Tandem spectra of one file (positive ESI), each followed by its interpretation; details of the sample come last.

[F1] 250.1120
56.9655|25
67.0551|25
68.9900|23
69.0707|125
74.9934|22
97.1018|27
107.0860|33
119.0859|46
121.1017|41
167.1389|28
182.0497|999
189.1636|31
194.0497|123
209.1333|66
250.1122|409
Tentatively N-(3-methylbut-2-enyl)-2-methylsulfanyl-7H-purin-6-amine, CSc1nc(NCC=C(C)C)c2[nH]cnc2n1 (C11H15N5S, [M+H]+). Confidence 0.59. tR 252 s.
Candidates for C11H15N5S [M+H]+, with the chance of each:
  59% N-(3-methylbut-2-enyl)-2-methylsulfanyl-7H-purin-6-amine, CSc1nc(NCC=C(C)C)c2[nH]cnc2n1
  41% something else
Peak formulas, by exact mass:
  69.0707: C5H9+
  182.0497: C6H8N5S+
  194.0497: C7H8N5S+
  250.1122: C11H16N5S+ (precursor)

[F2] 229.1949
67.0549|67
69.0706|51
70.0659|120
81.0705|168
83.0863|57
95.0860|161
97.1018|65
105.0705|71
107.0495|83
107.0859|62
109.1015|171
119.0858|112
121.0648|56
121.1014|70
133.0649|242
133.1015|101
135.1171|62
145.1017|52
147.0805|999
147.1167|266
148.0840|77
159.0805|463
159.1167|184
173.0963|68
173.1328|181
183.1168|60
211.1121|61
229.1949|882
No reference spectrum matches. No formula scored well. Precursor loses C4H8 to 173.1328. Fragments with one fitting formula: 173.1328 C13H17+, 159.1167 C12H15+, 147.1167 C11H15+, 145.1017 C11H13+, 135.1171 C10H15+, 133.1015 C10H13+, 121.1014 C9H13+, 119.0858 C9H11+, 109.1015 C8H13+, 107.0859 C8H11+, 105.0705 C8H9+, 97.1018 C7H13+, 95.0860 C7H11+. tR 253 s.

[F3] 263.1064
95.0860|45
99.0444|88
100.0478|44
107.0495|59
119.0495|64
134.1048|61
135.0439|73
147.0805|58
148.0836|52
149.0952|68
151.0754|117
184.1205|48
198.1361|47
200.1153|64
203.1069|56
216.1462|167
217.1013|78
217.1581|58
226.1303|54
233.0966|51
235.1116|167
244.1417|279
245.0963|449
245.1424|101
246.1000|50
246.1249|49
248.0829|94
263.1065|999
The ion is C18H15O2+. tR 255 s.

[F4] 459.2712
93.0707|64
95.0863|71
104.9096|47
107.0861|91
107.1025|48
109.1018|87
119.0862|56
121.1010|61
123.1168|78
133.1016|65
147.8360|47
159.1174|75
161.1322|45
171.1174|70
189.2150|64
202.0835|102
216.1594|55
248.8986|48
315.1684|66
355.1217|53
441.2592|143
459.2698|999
Tentative composition C25H40NaO6+. This scan alone may not settle the call. Confidence 0.84. tR 255 s.
Peak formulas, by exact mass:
  93.0707: C7H9+
  95.0863: C7H11+
  107.0861: C8H11+
  109.1018: C8H13+
  119.0862: C9H11+
  121.1010: C9H13+
  123.1168: C9H15+
  133.1016: C10H13+
  159.1174: C12H15+
  161.1322: C12H17+
  171.1174: C13H15+
  459.2698: C25H40NaO6+ (precursor)

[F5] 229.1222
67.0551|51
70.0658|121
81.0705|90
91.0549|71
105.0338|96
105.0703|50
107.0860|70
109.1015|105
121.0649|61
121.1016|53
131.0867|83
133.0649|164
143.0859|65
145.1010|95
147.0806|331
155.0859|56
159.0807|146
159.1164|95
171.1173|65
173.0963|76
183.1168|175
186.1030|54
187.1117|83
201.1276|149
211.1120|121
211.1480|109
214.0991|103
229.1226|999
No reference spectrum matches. No formula scored well. Precursor loses H2O to 211.1120, CO to 201.1276, C2H2O to 187.1117, CH2O2 to 183.1168. Fragments with one fitting formula: 171.1173 C13H15+, 155.0859 C12H11+, 145.1010 C11H13+, 143.0859 C11H11+, 121.1016 C9H13+, 121.0649 C8H9O+, 109.1015 C8H13+, 107.0860 C8H11+, 105.0703 C8H9+. tR 256 s.

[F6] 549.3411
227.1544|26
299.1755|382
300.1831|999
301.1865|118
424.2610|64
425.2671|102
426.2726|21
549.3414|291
C32H45N4O4+; most likely C32H44N4O4 as [M+H]+. No structure assigned. This scan alone may not settle the call. Confidence 0.72. tR 258 s.
Peak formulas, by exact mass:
  299.1755: C18H23N2O2+
  300.1831: C18H24N2O2+•
  424.2610: C25H34N3O3+
  425.2671: C25H35N3O3+•
  549.3414: C32H45N4O4+ (precursor)

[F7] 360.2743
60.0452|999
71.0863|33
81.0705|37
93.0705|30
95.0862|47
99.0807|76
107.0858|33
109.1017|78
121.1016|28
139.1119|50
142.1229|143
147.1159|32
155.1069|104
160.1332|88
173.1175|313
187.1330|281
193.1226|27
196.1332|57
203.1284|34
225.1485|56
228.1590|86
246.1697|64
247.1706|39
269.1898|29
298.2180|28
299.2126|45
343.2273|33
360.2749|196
C19H38NO5+; most likely C19H37NO5 as [M+H]+. No structure assigned. Confidence 0.77. tR 258 s.
Peak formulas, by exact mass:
  60.0452: C2H6NO+
  95.0862: C7H11+
  99.0807: C6H11O+
  109.1017: C8H13+
  139.1119: C9H15O+
  142.1229: C8H16NO+
  155.1069: C9H15O2+
  160.1332: C8H18NO2+
  173.1175: C9H17O3+
  187.1330: C10H19O3+
  196.1332: C11H18NO2+
  228.1590: C12H22NO3+
  246.1697: C12H24NO4+
  360.2749: C19H38NO5+ (precursor)

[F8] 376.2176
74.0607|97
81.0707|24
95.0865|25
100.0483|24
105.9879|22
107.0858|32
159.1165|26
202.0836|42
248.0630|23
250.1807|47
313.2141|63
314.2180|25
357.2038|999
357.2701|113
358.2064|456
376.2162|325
C20H32NaO5+; most likely C20H32O5 as [M+Na]+. No structure assigned. What was isolated is the M+1 isotope of that ion. Confidence 0.76. tR 259 s.

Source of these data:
Organism: Rattus norvegicus
Acquired on: Q Exactive
Treatment: prebiotic diet (GOS and polydextrose)
Latitude and longitude as deposited: 42.06 N, 87.67 W
Material: feces
Time: time point 2
Strain: Sprague Dawley
Extract: methanol-water methanol-water (1:1)
Method: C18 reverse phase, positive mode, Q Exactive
Dataset: ONR Primary - Stool and Plasma
Tags: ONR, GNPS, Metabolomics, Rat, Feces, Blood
